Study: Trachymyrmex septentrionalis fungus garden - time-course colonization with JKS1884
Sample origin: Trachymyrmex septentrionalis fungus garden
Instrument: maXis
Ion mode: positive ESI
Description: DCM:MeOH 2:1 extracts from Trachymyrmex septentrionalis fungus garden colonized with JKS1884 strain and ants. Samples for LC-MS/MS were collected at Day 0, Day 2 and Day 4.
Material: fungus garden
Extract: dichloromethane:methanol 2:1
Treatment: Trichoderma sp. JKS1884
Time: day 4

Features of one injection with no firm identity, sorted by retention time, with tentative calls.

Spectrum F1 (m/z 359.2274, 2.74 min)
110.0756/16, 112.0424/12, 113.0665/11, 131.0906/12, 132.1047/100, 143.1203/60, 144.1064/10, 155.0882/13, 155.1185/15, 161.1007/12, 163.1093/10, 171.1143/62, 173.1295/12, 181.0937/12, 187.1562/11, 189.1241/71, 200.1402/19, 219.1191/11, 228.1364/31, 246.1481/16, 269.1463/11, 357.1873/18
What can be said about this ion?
Tentative composition C16H31N4O5+.

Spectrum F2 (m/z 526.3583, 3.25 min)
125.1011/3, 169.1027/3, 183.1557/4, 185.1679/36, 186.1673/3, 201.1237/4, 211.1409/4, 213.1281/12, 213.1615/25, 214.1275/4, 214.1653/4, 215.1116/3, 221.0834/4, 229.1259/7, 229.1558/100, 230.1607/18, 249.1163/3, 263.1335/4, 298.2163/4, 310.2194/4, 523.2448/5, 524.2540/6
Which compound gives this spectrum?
Likely formula C26H47N5O6 ([M+H]+, ion C26H48N5O6+). (p = 0.84).
Peaks: m/z 229.1558 C11H21N2O3+; m/z 213.1615 C11H21N2O2+; m/z 213.1281 C15H17O+; m/z 211.1409 C6H19N4O4+

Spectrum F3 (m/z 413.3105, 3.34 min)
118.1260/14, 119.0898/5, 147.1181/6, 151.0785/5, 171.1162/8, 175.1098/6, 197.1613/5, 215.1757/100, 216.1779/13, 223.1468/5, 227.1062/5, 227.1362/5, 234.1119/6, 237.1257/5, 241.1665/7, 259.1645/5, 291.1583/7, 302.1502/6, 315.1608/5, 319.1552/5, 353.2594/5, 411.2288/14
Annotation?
Likely formula C21H40N4O4 ([M+H]+, ion C21H41N4O4+). A better scan would help confirm this. (p = 0.91).
Peaks: m/z 241.1665 C11H21N4O2+; m/z 223.1468 C12H19N2O2+; m/z 215.1757 C11H23N2O2+; m/z 175.1098 C7H15N2O3+; m/z 147.1181 C11H15+

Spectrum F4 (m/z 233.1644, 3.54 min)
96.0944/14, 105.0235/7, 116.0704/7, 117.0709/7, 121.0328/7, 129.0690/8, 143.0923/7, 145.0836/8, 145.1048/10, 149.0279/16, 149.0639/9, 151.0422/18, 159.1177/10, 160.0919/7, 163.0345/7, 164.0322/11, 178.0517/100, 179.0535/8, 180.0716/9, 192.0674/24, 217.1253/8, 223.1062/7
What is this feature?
Low-mass fragments fit 159.1177 C12H15+, 117.0709 C9H9+. Formula: undetermined. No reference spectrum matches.

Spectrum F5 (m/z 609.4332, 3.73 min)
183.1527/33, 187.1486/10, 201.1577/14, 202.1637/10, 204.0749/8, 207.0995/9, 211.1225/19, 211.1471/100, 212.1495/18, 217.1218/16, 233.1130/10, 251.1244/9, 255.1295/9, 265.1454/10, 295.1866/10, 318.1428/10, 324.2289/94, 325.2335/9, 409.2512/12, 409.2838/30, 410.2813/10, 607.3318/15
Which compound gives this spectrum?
Tentative composition C31H57N6O6+.

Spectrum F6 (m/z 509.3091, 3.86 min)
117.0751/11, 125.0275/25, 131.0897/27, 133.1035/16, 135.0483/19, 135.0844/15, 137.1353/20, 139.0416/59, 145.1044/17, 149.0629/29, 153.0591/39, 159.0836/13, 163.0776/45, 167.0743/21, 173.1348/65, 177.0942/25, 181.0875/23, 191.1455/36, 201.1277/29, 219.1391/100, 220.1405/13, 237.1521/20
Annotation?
Tentative composition C28H45O8+. This ion alone may not settle the call. Much of the strong signal is not assigned to this ion.

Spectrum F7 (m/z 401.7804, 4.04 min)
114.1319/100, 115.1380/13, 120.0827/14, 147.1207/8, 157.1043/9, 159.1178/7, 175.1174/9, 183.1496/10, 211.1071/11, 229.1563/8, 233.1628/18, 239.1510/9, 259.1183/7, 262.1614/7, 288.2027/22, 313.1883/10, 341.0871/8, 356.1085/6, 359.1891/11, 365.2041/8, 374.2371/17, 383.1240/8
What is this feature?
Low-mass fragments fit 159.1178 C12H15+. Formula: undetermined. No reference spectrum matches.

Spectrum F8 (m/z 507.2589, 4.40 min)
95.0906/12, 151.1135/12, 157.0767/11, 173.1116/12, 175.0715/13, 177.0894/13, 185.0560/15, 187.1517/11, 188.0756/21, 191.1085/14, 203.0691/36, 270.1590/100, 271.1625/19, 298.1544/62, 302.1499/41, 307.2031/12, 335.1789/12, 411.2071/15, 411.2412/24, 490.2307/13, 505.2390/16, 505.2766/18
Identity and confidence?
Low-mass fragments fit 157.0767 C10H9N2+, 151.1135 C10H15O+. Candidate ion formulas, none certain: C20H39N6O7S+ 0.15. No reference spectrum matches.

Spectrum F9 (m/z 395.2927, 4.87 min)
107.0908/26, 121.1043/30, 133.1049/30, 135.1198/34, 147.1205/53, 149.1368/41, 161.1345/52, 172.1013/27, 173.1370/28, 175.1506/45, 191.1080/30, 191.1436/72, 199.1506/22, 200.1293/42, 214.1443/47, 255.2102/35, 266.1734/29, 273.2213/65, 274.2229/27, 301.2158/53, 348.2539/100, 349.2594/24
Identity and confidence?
Tentative composition C27H39O2+. This ion alone may not settle the call. Much of the strong signal is not assigned to this ion.

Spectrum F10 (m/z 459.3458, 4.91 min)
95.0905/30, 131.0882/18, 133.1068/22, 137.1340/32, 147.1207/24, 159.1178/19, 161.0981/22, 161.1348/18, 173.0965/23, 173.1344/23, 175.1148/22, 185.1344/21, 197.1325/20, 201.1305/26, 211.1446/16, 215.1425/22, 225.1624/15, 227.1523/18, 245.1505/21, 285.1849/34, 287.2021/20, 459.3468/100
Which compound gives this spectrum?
Ion formula C29H47O4+; adduct and structure open.

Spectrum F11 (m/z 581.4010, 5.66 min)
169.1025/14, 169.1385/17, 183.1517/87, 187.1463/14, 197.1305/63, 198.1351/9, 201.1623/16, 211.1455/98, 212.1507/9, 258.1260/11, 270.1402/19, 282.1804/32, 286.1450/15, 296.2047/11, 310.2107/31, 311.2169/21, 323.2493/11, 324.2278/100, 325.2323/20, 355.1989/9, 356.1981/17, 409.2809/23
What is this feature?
Low-mass fragments fit 169.1025 C13H13+. Formula: undetermined. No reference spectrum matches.

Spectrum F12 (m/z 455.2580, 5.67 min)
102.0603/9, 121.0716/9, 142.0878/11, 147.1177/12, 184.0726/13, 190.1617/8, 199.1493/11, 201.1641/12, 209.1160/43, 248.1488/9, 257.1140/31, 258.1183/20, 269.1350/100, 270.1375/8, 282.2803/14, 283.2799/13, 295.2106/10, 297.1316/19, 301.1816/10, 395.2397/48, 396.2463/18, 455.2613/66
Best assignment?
Mass differences fit C2H4O2 to 395.2397. Low-mass fragments fit 147.1177 C11H15+, 142.0878 C7H12NO2+. Formula: undetermined. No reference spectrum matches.

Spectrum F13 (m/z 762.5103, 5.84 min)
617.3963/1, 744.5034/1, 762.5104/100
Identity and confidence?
Likely formula C37H69N7O8 ([M+Na]+, ion C37H69N7NaO8+). This ion alone may not settle the call. (p = 0.83).
Peaks: m/z 762.5104 precursor; m/z 744.5034 C37H67N7NaO7+ (H2O lost)

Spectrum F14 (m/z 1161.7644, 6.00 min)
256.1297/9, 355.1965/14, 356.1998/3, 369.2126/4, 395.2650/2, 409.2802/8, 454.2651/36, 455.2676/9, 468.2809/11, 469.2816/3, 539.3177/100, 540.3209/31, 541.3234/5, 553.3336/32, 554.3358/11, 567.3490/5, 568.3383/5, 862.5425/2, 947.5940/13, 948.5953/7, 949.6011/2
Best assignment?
Tentative composition C57H101N12O13+. A better scan would help confirm this. Much of the strong signal is not assigned to this ion.

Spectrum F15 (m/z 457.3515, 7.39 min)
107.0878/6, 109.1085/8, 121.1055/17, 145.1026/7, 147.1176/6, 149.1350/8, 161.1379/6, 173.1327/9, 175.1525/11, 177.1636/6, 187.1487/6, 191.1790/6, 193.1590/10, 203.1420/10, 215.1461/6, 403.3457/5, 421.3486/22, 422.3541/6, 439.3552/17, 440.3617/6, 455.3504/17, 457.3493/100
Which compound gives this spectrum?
Low-mass fragments fit 147.1176 C11H15+, 145.1026 C11H13+. Formula: undetermined. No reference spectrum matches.
